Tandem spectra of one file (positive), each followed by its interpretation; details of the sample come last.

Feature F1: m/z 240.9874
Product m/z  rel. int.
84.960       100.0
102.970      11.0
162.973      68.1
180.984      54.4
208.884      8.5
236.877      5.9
Reads as inorganic or metal-containing ion. Retention 3.2 min.

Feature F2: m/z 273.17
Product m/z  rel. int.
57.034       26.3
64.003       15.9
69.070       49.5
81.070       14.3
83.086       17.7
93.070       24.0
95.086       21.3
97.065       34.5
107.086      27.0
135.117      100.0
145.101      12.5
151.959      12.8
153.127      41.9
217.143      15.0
Small ions: 135.117 C10H15+, 107.086 C8H11+, 97.065 C6H9O+, 95.086 C7H11+, 93.070 C7H9+, 83.086 C6H11+, 81.070 C6H9+, 69.070 C5H9+, 57.034 C3H5O+. Retention 3.0 min.

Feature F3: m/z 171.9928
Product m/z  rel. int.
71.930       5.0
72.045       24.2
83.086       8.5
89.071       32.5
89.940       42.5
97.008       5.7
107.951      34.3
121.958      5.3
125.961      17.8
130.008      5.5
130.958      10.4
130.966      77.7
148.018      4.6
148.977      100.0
Reads as inorganic or metal-containing ion. Retention 3.2 min.

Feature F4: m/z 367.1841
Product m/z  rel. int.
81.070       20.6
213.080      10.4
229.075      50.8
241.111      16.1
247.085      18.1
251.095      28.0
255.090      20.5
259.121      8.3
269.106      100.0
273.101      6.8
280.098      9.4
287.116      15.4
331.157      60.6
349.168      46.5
Small ions: 81.070 C6H9+. Retention 3.3 min.

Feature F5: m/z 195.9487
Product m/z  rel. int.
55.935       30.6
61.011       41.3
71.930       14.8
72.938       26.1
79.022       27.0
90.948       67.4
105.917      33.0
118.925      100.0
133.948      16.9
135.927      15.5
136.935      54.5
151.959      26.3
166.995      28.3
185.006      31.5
Reads as inorganic or metal-containing ion. Retention 3.3 min.

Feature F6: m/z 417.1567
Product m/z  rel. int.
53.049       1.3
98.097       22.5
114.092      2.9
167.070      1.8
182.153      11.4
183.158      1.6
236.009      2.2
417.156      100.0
Small ions: 114.092 C6H12NO+, 98.097 C6H12N+. Retention 3.2 min.

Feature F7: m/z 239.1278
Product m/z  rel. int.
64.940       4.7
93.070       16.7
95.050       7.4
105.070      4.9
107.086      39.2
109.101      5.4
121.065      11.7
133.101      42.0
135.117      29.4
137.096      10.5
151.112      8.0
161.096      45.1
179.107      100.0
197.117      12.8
Small ions: 161.096 C11H13O+, 151.112 C10H15O+, 137.096 C9H13O+, 135.117 C10H15+, 133.101 C10H13+, 121.065 C8H9O+, 109.101 C8H13+, 107.086 C8H11+, 95.050 C6H7O+, 93.070 C7H9+. Retention 3.4 min.

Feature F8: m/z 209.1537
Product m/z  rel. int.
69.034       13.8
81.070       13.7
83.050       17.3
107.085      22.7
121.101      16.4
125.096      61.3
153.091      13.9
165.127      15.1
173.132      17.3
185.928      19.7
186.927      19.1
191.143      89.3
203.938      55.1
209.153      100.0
Small ions: 125.096 C8H13O+, 107.085 C8H11+, 83.050 C5H7O+, 81.070 C6H9+, 69.034 C4H5O+. Retention 3.1 min.

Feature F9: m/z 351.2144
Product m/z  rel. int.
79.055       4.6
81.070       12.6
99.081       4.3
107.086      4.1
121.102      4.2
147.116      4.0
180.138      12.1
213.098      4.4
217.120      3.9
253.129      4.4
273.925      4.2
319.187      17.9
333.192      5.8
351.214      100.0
Small ions: 107.086 C8H11+, 99.081 C6H11O+, 81.070 C6H9+, 79.055 C6H7+. Retention 3.3 min.

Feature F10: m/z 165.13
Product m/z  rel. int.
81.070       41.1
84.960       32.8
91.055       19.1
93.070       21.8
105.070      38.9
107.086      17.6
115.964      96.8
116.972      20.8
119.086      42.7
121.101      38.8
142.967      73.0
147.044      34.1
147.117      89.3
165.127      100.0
No confident match or formula. Retention 3.1 min.

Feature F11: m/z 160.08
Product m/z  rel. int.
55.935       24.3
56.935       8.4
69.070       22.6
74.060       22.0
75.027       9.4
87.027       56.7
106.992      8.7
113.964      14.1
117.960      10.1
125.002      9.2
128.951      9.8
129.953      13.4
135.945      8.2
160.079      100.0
Small ions: 74.060 C3H8NO+, 69.070 C5H9+. Retention 3.3 min.

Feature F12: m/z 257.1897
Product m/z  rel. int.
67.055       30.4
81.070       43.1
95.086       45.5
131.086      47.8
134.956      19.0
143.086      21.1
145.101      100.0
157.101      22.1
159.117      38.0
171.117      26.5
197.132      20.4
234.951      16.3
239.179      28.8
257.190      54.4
Small ions: 145.101 C11H13+, 143.086 C11H11+, 131.086 C10H11+, 95.086 C7H11+, 81.070 C6H9+, 67.055 C5H7+. Retention 3.3 min.

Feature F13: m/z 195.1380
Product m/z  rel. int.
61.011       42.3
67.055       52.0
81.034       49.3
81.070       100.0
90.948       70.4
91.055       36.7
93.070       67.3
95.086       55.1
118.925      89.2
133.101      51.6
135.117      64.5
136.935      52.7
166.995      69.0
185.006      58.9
Small ions: 135.117 C10H15+, 133.101 C10H13+, 95.086 C7H11+, 93.070 C7H9+, 91.055 C7H7+, 81.070 C6H9+, 81.034 C5H5O+, 67.055 C5H7+. Possible markers: 91.055 (benzyl or tropylium). Retention 3.4 min.

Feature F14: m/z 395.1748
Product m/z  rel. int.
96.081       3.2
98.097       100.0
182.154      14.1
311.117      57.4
Small ions: 98.097 C6H12N+. Retention 3.3 min.

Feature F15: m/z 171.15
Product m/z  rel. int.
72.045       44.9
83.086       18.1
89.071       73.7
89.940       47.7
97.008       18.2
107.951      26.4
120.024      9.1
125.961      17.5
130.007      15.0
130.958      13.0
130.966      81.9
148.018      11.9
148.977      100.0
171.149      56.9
Small ions: 89.071 C3H9N2O+, 83.086 C6H11+, 72.045 C3H6NO+. Retention 3.3 min.

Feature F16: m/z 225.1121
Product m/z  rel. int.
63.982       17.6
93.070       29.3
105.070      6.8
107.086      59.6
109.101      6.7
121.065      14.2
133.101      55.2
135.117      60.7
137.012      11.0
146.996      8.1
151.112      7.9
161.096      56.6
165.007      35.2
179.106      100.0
Small ions: 151.112 C10H15O+, 135.117 C10H15+, 133.101 C10H13+, 121.065 C8H9O+, 109.101 C8H13+, 107.086 C8H11+, 105.070 C8H9+, 93.070 C7H9+. Retention 3.0 min.

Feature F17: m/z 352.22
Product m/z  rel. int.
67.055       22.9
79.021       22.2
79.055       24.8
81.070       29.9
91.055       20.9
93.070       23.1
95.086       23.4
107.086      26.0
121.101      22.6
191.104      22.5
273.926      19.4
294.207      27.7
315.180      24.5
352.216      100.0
Ion formula probably C20H31O5+. What was isolated is the M+1 isotope of that ion. Retention 3.4 min.

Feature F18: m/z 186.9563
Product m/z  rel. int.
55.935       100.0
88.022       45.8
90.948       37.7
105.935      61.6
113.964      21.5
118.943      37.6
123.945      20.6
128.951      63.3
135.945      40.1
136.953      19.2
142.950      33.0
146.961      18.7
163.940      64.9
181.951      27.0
Reads as inorganic or metal-containing ion. Retention 3.0 min.

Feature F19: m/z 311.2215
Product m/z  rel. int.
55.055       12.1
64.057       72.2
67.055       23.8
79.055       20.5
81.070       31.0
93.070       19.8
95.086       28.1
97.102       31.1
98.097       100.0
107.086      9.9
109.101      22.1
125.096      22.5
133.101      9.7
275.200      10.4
Small ions: 133.101 C10H13+, 125.096 C8H13O+, 109.101 C8H13+, 107.086 C8H11+, 98.097 C6H12N+, 97.102 C7H13+, 95.086 C7H11+, 93.070 C7H9+, 81.070 C6H9+, 79.055 C6H7+, 67.055 C5H7+. Retention 3.3 min.

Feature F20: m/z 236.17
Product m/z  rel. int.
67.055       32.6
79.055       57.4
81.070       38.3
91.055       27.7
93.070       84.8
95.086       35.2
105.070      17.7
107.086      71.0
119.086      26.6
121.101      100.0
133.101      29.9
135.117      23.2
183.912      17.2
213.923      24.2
No annotation. Retention 3.4 min.

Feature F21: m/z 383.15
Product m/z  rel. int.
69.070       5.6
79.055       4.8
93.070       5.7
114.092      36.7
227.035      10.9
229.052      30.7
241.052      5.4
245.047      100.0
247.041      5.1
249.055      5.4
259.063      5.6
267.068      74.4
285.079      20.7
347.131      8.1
Small ions: 114.092 C6H12NO+, 93.070 C7H9+, 69.070 C5H9+. Retention 3.3 min.

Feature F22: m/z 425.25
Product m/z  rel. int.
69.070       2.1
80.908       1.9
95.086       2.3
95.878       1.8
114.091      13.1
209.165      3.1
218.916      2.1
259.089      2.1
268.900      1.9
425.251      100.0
Small ions: 114.091 C6H12NO+, 69.070 C5H9+. Retention 3.4 min.

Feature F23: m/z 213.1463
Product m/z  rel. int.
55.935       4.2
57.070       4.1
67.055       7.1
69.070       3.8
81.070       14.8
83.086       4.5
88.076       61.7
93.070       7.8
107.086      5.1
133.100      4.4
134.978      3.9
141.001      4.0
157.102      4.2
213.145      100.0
Small ions: 57.070 C4H9+. Retention 3.4 min.

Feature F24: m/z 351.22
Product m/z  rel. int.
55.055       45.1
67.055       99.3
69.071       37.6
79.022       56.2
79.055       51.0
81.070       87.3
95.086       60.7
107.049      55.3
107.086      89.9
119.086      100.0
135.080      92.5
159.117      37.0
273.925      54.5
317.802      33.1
Small ions: 159.117 C12H15+, 135.080 C9H11O+, 119.086 C9H11+, 107.086 C8H11+, 107.049 C7H7O+, 95.086 C7H11+, 81.070 C6H9+, 79.055 C6H7+, 69.071 C5H9+, 67.055 C5H7+, 55.055 C4H7+. Retention 3.1 min.

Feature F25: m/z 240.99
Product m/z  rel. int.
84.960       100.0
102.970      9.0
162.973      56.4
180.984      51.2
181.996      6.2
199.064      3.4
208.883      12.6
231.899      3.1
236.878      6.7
Reads as inorganic or metal-containing ion. Retention 3.2 min.

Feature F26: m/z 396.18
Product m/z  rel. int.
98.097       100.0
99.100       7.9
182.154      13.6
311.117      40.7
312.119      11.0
Small ions: 98.097 C6H12N+. Retention 3.2 min.

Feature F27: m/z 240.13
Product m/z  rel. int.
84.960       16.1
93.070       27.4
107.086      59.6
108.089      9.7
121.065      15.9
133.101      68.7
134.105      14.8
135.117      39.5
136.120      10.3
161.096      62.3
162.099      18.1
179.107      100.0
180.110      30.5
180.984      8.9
Unknown. Retention 3.4 min.

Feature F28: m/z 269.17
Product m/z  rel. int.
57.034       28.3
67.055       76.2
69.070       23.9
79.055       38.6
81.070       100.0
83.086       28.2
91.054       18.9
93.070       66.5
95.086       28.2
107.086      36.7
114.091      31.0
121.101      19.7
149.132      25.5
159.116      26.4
Small ions: 114.091 C6H12NO+, 107.086 C8H11+, 95.086 C7H11+, 93.070 C7H9+, 91.054 C7H7+, 83.086 C6H11+, 81.070 C6H9+, 79.055 C6H7+, 69.070 C5H9+, 67.055 C5H7+, 57.034 C3H5O+. Possible markers: 91.054 (benzyl or tropylium). Retention 3.1 min.

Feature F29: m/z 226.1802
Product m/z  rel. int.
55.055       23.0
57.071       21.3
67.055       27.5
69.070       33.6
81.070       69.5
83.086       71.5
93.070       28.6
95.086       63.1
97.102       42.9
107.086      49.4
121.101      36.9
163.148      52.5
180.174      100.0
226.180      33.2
Small ions: 163.148 C12H19+, 107.086 C8H11+, 97.102 C7H13+, 95.086 C7H11+, 93.070 C7H9+, 83.086 C6H11+, 81.070 C6H9+, 69.070 C5H9+, 67.055 C5H7+. Retention 3.4 min.

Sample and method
Source: Euphorbiaceae
Mass spectrometer: Q-Exactive Plus
Preparation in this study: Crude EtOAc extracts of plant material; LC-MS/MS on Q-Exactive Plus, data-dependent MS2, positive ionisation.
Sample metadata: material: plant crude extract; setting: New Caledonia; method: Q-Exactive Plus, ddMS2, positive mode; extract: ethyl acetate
Data set: New Caledonian Euphorbiaceae part2
MassIVE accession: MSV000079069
